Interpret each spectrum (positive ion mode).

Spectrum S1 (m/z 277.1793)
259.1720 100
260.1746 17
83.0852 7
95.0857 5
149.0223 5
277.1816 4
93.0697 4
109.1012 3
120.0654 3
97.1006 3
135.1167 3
Tentative composition C17H25O3+. The call may need more than this one scan. Observed at 8.5 min.

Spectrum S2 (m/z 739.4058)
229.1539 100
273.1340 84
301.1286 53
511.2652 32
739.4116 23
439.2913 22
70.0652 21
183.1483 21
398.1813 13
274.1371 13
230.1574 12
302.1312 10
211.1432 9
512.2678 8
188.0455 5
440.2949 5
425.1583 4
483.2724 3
Fragment formulas: 229.1539 C11H21N2O3+, 183.1483 C10H19N2O+, 70.0652 C4H8N+. C37H55N8O8+; most likely C37H54N8O8 as [M+H]+. No structure assigned. Class: Carboxylic acids and derivatives. Estimated probability 0.84. Observed at 8.8 min.

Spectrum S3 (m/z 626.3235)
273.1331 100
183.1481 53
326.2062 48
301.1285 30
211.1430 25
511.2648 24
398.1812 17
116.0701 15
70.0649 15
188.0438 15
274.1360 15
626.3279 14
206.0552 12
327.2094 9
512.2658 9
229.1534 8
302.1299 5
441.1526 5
Peaks explained: 229.1534 C11H21N2O3+, 211.1430 C11H19N2O2+, 206.0552 C9H8N3O3+, 183.1481 C10H19N2O+, 116.0701 C5H10NO2+, 70.0649 C4H8N+. C31H44N7O7+; most likely C31H43N7O7 as [M+H]+. No structure assigned. Estimated probability 0.82. Observed at 7.9 min.

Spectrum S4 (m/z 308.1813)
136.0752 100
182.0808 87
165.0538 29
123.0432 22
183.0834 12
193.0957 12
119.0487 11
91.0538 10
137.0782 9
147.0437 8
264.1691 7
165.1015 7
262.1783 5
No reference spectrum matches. Ranked ion formulas (unconfirmed): C12H26N3O6+ (96% of fragment height). If right, neutral C12H25N3O6, [M+H]+. If C12H26N3O6+: peaks explained: 182.0808 C9H12NO3+, 136.0752 C8H10NO+. Observed at 7.9 min.

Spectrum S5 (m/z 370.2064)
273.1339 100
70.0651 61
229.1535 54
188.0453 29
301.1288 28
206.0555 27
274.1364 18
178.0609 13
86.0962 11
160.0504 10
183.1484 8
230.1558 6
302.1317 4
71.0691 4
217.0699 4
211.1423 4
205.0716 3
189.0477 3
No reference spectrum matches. Formula: undetermined. Fragments with one fitting formula: 86.0962 C5H12N+, 70.0651 C4H8N+. Commonly read as 70.0651 (proline immonium), though other structures fit. Observed at 8.7 min.

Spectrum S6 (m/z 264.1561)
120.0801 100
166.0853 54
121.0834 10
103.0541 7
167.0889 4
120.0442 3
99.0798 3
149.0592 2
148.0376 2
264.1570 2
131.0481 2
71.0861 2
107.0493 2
Main product ions: 166.0853 C9H12NO2+, 120.0801 C8H10N+, 103.0541 C8H7+. Tentatively Phe-C6:0, CCCCCC(=O)NC(Cc1ccccc1)C(=O)O (C15H21NO3, [M+H]+). Class: Carboxylic acids and derivatives. Estimated probability 0.66. Observed at 7.9 min.
Chance of each structure for C15H21NO3 [M+H]+: Phe-C6:0, CCCCCC(=O)NC(Cc1ccccc1)C(=O)O 0.66; 2-(4-methylpentanoylamino)-3-phenylpropanoic acid, CC(C)CCC(=O)NC(Cc1ccccc1)C(=O)O 0.07; something else 0.27

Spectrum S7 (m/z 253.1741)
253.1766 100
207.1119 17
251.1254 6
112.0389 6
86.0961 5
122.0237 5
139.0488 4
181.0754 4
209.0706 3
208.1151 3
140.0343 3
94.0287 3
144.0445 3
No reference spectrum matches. Formula: undetermined. Fragments with one fitting formula: 86.0961 C5H12N+. Commonly read as 86.0961 (leucine or isoleucine immonium), though other structures fit. Observed at 7.7 min.

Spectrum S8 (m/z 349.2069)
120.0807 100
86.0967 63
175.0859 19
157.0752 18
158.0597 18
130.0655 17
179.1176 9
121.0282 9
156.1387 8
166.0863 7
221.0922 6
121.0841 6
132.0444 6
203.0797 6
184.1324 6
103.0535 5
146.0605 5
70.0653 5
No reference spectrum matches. Ranked ion formulas (unconfirmed): C14H29N4O6+ (100% of fragment height). Fragments with one fitting formula: 130.0655 C9H8N+, 120.0807 C8H10N+, 86.0967 C5H12N+. Commonly read as 130.0655 (indole methylene), 120.0807 (phenylalanine immonium), 86.0967 (leucine or isoleucine immonium), though other structures fit. Observed at 7.7 min.

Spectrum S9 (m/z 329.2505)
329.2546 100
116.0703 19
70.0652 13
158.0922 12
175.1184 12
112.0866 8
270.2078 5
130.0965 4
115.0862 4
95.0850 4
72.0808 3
Assigned ions: 270.2078 C15H28NO3+, 175.1184 C6H15N4O2+, 158.0922 C6H12N3O2+, 116.0703 C5H10NO2+, 112.0866 C5H10N3+, 70.0652 C4H8N+. C16H33N4O3+; most likely C16H32N4O3 as [M+H]+. No structure assigned. Estimated probability 0.77. Observed at 7.5 min.

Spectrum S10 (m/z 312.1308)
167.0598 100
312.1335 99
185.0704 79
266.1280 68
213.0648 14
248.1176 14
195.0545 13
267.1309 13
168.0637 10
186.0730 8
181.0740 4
Main product ions: 266.1280 C16H16N3O+, 185.0704 C11H9N2O+, 167.0598 C11H7N2+. Tentatively CC(C)C(NC(=O)c1cc2c(cn1)[nH]c1ccccc12)C(=O)O (C17H17N3O3, [M+H]+). Estimated probability 0.58. Observed at 9.5 min.
Chance of each structure for C17H17N3O3 [M+H]+: CC(C)C(NC(=O)c1cc2c(cn1)[nH]c1ccccc12)C(=O)O 0.58; CC(C)C(NC(=O)c1nccc2c1[nH]c1ccccc12)C(=O)O (in silico) 0.05; something else 0.37

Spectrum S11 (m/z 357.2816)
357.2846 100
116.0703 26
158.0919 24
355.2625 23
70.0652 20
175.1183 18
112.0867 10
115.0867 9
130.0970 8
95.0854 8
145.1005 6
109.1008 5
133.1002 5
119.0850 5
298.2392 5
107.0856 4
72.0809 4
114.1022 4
Main product ions: 175.1183 C6H15N4O2+, 158.0919 C6H12N3O2+, 116.0703 C5H10NO2+, 115.0867 C5H11N2O+, 112.0867 C5H10N3+, 70.0652 C4H8N+. [M+H]+ of C18H36N4O3; probably Arg-C12:0, CCCCCCCCCCCC(=O)NC(CCCNC(=N)N)C(=O)O or a near isomer. Class: Carboxylic acids and derivatives. Estimated probability 0.79. Observed at 9.0 min.
Chance of each structure for C18H36N4O3 [M+H]+: Arg-C12:0, CCCCCCCCCCCC(=O)NC(CCCNC(=N)N)C(=O)O 0.18; something else 0.82

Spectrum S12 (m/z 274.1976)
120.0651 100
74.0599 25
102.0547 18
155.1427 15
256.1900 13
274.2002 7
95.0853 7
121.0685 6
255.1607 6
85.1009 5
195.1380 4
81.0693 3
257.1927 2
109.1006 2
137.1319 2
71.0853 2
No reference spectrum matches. Formula: undetermined. Fragments with one fitting formula: 74.0599 C3H8NO+. Observed at 8.4 min.

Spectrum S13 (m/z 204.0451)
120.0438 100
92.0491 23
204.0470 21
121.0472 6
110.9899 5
Main product ions: 120.0438 C7H6NO+, 110.9899 C5H3OS+, 92.0491 C6H6N+. Tentative composition C11H10NOS+. Estimated probability 0.75. Observed at 8.1 min.

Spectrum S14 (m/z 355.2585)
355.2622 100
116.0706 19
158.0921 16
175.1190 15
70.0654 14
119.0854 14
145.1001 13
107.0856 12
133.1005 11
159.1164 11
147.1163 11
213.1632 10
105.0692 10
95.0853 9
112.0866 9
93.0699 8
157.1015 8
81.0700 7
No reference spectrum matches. Ranked ion formulas (unconfirmed): C19H35N2O4+ (92% of fragment height). If right, neutral C19H34N2O4, [M+H]+. If C19H35N2O4+: assigned ions: 145.1001 C11H13+, 119.0854 C9H11+, 116.0706 C5H10NO2+, 70.0654 C4H8N+. Observed at 9.0 min.

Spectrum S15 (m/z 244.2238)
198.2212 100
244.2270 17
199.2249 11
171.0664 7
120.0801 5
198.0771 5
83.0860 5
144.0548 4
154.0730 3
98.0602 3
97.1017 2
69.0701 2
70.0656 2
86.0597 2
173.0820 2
Fragment formulas: 198.2212 C13H28N+, 83.0860 C6H11+. C14H30NO2+; most likely C14H29NO2 as [M+H]+. No structure assigned. Class: Carboxylic acids and derivatives. Estimated probability 0.85. Observed at 9.2 min.
Chance of each structure for C14H29NO2 [M+H]+: 2-Amino-tetradecanoic acid, CCCCCCCCCCCCC(N)C(=O)O 0.45; CC(C)CCCCCCCCCC(N)C(=O)O (in silico) 0.06; something else 0.49

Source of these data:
Species: Burkholderia
Acquired on: impact
This injection: medium: LB; time: 48 h; extract: ethyl acetate
Project: Burkholderia trimethoprim LB
Keywords: Burkholderia, Trimethoprim
MassIVE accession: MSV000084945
